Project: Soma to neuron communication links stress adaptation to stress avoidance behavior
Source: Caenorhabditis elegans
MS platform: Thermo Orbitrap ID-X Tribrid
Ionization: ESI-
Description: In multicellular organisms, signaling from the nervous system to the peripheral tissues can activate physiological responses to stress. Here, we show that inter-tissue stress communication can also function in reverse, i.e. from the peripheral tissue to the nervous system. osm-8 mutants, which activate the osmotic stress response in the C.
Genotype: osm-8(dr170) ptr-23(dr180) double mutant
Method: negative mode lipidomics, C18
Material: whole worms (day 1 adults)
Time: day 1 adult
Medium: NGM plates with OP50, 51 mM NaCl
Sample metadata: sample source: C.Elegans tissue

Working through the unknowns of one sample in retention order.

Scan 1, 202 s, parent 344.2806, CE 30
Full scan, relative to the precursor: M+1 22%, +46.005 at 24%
59.014; 100 [C2H3O2-]
61.958; 8
66.988; 7
150.128; 8
275.968; 8
Interpretation: Tentative composition C19H38NO4-.

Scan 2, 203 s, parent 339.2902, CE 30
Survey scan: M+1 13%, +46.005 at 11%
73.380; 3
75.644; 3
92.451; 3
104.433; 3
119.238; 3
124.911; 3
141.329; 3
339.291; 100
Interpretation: Tentative composition C21H39O3-. A better scan would help confirm this.

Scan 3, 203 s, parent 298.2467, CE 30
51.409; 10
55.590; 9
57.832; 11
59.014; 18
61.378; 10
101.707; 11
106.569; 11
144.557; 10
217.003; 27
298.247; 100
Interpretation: Composition C18H33O3-; not identified further. The selected precursor is its M+1 isotope peak.

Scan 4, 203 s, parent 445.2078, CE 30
59.014; 100 [C2H3O2-]
60.653; 26
99.046; 30 [C5H7O2-]
284.122; 26
Interpretation: Tentative composition C21H33O10-. A better scan would help confirm this. The spectrum may be mixed.

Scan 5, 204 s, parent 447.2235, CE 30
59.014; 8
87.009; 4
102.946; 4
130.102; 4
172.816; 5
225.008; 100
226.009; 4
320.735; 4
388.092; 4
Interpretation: Tentative composition C21H35O10-. A better scan would help confirm this. Some main peaks are unassigned, so the spectrum may be mixed. The spectrum may be mixed.

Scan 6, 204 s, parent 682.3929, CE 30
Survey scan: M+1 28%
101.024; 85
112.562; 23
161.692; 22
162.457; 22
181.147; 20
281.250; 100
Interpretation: Tentative composition C32H61NO12P-. Another ion of the same compound would help confirm this.

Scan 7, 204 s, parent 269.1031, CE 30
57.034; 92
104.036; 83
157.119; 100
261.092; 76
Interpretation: Tentative composition C13H17O6-. A better scan would help confirm this. The spectrum may be mixed.

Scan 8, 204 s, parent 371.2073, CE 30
58.905; 27
59.014; 100 [C2H3O2-]
87.009; 48 [C3H3O3-]
208.085; 34
337.279; 42
Interpretation: Tentative composition C19H31O7-. The spectrum may be mixed.

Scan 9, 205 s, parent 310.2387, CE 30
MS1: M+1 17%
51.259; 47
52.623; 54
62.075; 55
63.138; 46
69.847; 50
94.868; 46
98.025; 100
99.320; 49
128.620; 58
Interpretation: Tentative composition C18H32NO3-. A better scan would help confirm this. Some main peaks are unassigned, so the spectrum may be mixed.

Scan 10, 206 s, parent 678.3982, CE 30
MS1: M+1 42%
105.991; 2
115.040; 100 [C5H7O3-]
123.038; 2
126.986; 2
129.056; 6 [C6H9O3-]
224.070; 4
269.251; 2
281.249; 41 [C18H33O2-]
282.255; 3
295.156; 2
467.067; 2
506.323; 13
604.361; 12 [C30H55NO9P- loss of C3H6O2]
Interpretation: Likely formula C31H58NO9P ([M+CH3COO]-, ion C33H61NO11P-). Likely class: Glycerophospholipids.

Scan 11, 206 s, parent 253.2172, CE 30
115.159; 7
160.732; 6
209.155; 41 [C13H21O2- loss of C3H8]
253.217; 100 [C16H29O2- precursor]
Interpretation: Composition C16H29O2-; not identified further. A better scan would help confirm this. The spectrum may be mixed.

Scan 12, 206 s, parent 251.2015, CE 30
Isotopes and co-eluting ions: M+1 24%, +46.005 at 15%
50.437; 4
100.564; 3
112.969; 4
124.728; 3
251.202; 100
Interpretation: Composition C16H27O2-; not identified further. A better scan would help confirm this.

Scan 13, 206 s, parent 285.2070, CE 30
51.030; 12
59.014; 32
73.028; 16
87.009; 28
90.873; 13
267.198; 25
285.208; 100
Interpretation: Composition C16H29O4-; not identified further. The spectrum may be mixed.

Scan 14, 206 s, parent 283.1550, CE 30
59.014; 67 [C2H3O2-]
83.050; 100 [C5H7O-]
99.045; 53 [C5H7O2- loss of C10H16O3]
201.025; 46
239.166; 60 [C14H23O3- loss of CO2]
239.197; 45
242.208; 38
265.182; 53
Interpretation: Tentative composition C15H23O5-. The spectrum may be mixed.

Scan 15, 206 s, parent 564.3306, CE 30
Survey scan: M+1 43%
61.988; 19
103.040; 100 [C4H7O3-]
148.049; 18
281.250; 57
Interpretation: Tentative composition C27H51NO9P-. Another ion of the same compound would help confirm this.

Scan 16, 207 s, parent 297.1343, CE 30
59.014; 100 [C2H3O2-]
97.066; 54 [C6H9O-]
107.939; 41
253.252; 77
Interpretation: Tentative composition C15H21O6-. The spectrum may be mixed.

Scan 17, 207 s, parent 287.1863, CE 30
59.014; 100 [C2H3O2-]
87.009; 10 [C3H3O3-]
99.046; 7
203.974; 13
227.973; 15
253.180; 7
287.187; 9 [C15H27O5- precursor]
Interpretation: Tentative composition C15H27O5-. A better scan would help confirm this. The spectrum may be mixed.

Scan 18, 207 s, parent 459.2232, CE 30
59.014; 100 [C2H3O2-]
181.806; 24
290.823; 29
291.186; 23
459.230; 49
Interpretation: Tentative composition C22H35O10-. Another ion of the same compound would help confirm this. The spectrum may be mixed.

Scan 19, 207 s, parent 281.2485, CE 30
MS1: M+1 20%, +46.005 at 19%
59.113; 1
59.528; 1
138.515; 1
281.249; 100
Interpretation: Tentative composition C18H33O2-. A better scan would help confirm this.

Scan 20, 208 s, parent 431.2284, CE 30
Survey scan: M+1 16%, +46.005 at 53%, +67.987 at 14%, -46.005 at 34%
52.797; 19
59.014; 100 [C2H3O2-]
64.350; 21
87.009; 28 [C3H3O3-]
93.367; 19
341.117; 21
Interpretation: Composition C21H35O9-; not identified further. A better scan would help confirm this.

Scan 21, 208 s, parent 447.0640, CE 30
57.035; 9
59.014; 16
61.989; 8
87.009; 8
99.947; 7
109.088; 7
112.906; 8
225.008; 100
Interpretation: No confident match or formula. The spectrum may be mixed.

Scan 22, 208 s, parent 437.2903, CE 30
59.014; 100 [C2H3O2-]
61.988; 17
73.029; 20 [C3H5O2-]
75.989; 17
84.078; 15
87.084; 15
92.956; 15
113.061; 28 [C6H9O2-]
133.874; 17
189.205; 17
212.036; 16
226.826; 16
300.281; 22 [C22H36-•]
Interpretation: Tentative composition C25H41O6-. The spectrum may be mixed.

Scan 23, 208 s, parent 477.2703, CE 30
59.014; 21 [C2H3O2-]
61.988; 2
97.066; 3
99.045; 2
113.061; 2
196.038; 11 [C9H8O5-•]
281.209; 4
281.249; 100 [C18H33O2- loss of C5H8O8]
428.114; 2
Interpretation: Tentative composition C23H41O10-. Another ion of the same compound would help confirm this. The spectrum may be mixed.

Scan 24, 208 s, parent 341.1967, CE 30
59.014; 100 [C2H3O2-]
87.008; 93 [C3H3O3-]
259.119; 76 [C12H19O6- loss of C6H10]
Interpretation: Tentative composition C18H29O6-. The spectrum may be mixed.

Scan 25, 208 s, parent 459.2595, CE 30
57.034; 31 [C3H5O-]
59.014; 100 [C2H3O2-]
87.009; 29 [C3H3O3-]
112.986; 28
304.963; 23
Interpretation: Tentative composition C23H39O9-. A better scan would help confirm this. The spectrum may be mixed.
